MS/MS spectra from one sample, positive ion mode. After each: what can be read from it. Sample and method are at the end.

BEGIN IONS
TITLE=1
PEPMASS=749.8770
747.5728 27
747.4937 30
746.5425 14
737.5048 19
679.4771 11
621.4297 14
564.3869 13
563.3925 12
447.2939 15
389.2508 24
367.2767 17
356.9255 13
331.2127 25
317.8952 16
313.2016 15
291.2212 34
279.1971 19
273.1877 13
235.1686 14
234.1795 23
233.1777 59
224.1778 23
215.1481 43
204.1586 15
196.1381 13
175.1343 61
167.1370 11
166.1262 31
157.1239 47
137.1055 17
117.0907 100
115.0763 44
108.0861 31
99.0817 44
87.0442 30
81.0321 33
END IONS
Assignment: Low-mass fragments fit 115.0763 C6H11O2+, 99.0817 C6H11O+, 87.0442 C4H7O2+. Formula: undetermined. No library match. Retention 556 s.

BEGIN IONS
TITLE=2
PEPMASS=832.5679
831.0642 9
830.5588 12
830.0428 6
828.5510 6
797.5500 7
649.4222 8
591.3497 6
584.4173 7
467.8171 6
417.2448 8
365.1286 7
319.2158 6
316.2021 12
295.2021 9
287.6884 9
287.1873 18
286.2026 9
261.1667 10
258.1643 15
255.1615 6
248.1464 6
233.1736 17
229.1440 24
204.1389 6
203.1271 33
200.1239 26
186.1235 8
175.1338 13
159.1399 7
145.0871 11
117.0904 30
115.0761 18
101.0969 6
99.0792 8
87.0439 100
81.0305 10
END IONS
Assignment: Low-mass fragments fit 101.0969 C6H13O+, 87.0439 C4H7O2+. Formula: undetermined. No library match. Retention 554 s.

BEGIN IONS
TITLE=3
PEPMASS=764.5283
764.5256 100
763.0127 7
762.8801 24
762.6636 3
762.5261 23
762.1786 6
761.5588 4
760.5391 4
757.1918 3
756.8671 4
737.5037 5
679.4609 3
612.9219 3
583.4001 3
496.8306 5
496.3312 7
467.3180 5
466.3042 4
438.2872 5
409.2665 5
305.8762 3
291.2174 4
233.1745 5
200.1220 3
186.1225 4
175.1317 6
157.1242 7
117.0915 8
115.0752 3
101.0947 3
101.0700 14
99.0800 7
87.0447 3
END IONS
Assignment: Ion formula probably C43H75NO8P+. A better scan would help confirm this. Retention 555 s.

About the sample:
Species: Homo sapiens
Acquired on: maXis
Run details: material: feces
Dataset: Danone fermentation study
MassIVE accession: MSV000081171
